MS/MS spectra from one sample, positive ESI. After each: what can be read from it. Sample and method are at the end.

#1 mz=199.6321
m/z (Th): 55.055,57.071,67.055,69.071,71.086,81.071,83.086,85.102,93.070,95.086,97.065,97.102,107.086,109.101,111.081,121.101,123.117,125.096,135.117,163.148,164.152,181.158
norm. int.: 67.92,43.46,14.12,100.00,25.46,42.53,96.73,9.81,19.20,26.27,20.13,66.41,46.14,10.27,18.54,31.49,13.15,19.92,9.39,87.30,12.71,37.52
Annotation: Unknown. Eluted at 2187 s.

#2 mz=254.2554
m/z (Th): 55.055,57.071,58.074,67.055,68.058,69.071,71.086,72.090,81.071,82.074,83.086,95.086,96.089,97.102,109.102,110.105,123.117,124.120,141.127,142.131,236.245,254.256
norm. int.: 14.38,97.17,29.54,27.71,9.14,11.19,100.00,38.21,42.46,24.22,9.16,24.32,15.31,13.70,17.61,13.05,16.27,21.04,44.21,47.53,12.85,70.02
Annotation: Best ion formula, uncertain: C17H33O+. The selected precursor is its M+1 isotope peak. Confidence 0.65. Eluted at 2262 s.

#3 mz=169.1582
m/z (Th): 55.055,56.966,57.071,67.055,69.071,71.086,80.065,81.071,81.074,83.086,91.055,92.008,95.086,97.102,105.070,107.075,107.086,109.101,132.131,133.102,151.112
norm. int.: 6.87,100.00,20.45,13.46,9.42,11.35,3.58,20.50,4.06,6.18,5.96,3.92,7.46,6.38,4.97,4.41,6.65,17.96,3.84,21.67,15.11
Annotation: Small ions: 109.101 C8H13+, 97.102 C7H13+, 95.086 C7H11+, 71.086 C5H11+. Eluted at 2267 s.

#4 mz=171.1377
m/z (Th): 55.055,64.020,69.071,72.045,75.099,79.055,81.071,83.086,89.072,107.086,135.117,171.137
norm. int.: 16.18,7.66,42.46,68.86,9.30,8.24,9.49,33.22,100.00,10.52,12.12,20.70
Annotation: Ion C10H19O2+, likely [M+H]+ of C10H18O2; structure open. Eluted at 2275 s.

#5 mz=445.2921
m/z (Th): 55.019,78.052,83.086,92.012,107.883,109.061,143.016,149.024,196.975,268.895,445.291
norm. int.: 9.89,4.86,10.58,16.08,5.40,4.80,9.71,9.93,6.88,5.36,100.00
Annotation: Composition C22H46KO6+; not identified further. Another ion of the same compound would help confirm this. Eluted at 2307 s.

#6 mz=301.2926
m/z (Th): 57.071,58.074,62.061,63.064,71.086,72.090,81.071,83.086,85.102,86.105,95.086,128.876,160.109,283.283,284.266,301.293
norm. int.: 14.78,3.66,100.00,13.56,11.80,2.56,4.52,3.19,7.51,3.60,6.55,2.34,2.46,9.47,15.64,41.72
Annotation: Likely Palmitoylethanolamide, CCCCCCCCCCCCCCCC(=O)NCCO or a close isomer (C18H37NO2, [M+H]+). Class: Organonitrogen compounds. The selected precursor is its M+1 isotope peak. Confidence 0.81. Eluted at 2380 s.

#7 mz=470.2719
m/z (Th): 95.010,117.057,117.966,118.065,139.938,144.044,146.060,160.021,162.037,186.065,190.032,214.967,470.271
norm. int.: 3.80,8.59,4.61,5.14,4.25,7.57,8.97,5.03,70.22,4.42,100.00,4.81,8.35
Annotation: Small ions: 146.060 C9H8NO+, 118.065 C8H8N+. Eluted at 2393 s.

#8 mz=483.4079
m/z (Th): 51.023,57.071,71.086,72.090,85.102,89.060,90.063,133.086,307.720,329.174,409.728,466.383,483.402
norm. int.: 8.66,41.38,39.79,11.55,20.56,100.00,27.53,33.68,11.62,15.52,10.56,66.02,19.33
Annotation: Ion C25H56NO7+, likely [M+NH4]+ of C25H52O7; structure open. The selected precursor is its M+1 isotope peak. Confidence 0.75. Eluted at 2446 s.

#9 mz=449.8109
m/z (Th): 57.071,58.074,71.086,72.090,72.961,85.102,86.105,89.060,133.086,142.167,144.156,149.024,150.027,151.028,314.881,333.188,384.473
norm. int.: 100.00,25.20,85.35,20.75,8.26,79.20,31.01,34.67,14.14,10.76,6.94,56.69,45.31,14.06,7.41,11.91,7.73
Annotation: Small ions: 133.086 C6H13O3+, 89.060 C4H9O2+, 85.102 C6H13+, 71.086 C5H11+. Often a marker: 89.060 (polyethylene glycol unit); isomers are possible. Eluted at 2514 s.

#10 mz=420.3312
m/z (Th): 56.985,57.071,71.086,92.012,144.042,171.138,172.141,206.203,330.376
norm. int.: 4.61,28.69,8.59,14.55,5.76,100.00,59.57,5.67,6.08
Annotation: [M+NH4]+ of C22H42O6, probably Triethylene glycol bis(2-ethylhexanoate), CCCCC(CC)C(=O)OCCOCCOCCOC(=O)C(CC)CCCC. Confidence 0.83. Eluted at 2550 s.
Ranked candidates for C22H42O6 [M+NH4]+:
  Triethylene glycol bis(2-ethylhexanoate), CCCCC(CC)C(=O)OCCOCCOCCOC(=O)C(CC)CCCC (83%)
  not listed (17%)
Annotated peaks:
  57.071 C4H9+ (piece *CCCC)
  71.086 C5H11+
  171.138 C10H19O2+ (piece *CCOC(=O)C(CC)CCCC)

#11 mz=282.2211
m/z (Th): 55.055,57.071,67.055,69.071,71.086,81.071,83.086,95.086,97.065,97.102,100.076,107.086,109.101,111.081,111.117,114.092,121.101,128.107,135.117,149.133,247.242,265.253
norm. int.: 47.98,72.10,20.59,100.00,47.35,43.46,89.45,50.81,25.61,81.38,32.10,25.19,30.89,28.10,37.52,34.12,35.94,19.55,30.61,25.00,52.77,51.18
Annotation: Small ions: 149.133 C11H17+, 135.117 C10H15+, 121.101 C9H13+, 111.117 C8H15+, 109.101 C8H13+, 107.086 C8H11+, 97.102 C7H13+, 95.086 C7H11+, 83.086 C6H11+, 81.071 C6H9+. Eluted at 2614 s.

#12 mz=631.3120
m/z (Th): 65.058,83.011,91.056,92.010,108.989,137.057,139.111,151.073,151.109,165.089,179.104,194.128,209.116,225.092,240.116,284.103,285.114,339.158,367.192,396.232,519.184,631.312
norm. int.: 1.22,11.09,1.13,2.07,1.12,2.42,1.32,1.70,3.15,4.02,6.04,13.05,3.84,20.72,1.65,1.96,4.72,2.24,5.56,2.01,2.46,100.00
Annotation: Unknown. Eluted at 2730 s.

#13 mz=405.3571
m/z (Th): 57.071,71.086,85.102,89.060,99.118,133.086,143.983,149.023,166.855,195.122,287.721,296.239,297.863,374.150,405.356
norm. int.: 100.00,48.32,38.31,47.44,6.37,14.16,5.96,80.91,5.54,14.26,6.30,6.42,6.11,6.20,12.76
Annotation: [M+H]+ of C23H48O5; a weak lead is 2-[2-[2-(2-pentadecoxyethoxy)ethoxy]ethoxy]ethanol, CCCCCCCCCCCCCCCOCCOCCOCCOCCO or something close to it. Class: Organooxygen compounds. Confidence 0.62. Eluted at 2769 s.
Ranked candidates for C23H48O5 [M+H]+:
  2-[2-[2-(2-pentadecoxyethoxy)ethoxy]ethoxy]ethanol, CCCCCCCCCCCCCCCOCCOCCOCCOCCO (62%)
  not listed (38%)
Annotated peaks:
  57.071 C4H9+
  71.086 C5H11+
  85.102 C6H13+
  99.118 C7H15+
  405.356 precursor

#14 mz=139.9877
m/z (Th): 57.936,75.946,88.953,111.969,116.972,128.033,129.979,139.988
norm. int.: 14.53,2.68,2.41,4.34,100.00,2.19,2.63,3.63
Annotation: Reads as inorganic or metal-containing ion. Confidence 0.80. Eluted at 2794 s.

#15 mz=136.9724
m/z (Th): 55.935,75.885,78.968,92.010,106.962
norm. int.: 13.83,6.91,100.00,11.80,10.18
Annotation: Best ion formula, uncertain: C3H5O2S2+. Confidence 0.55. Eluted at 2831 s.
Annotated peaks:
  78.968 CH3S2+ (C2H2O2 lost)
  106.962 C2H3OS2+ (CH2O lost)

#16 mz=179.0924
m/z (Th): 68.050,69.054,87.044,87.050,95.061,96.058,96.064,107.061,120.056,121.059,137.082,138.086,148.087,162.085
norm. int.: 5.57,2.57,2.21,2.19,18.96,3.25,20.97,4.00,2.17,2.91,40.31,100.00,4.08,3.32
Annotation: Composition C8H11N4O+; not identified further. A better scan would help confirm this. Much of the strong signal is not assigned to this ion. Eluted at 3291 s.

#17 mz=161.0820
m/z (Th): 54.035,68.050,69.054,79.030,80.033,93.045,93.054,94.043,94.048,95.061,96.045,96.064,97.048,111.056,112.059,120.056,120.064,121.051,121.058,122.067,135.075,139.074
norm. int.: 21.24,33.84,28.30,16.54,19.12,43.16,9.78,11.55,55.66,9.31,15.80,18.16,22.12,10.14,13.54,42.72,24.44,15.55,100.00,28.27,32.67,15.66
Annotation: Best ion formula, uncertain: C8H9N4+. Much of the strong signal is not assigned to this ion. Eluted at 3300 s.

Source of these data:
MS platform: Q Exactive
Method: iterative inclusion list acquisition
Material: sewage sludge
Project: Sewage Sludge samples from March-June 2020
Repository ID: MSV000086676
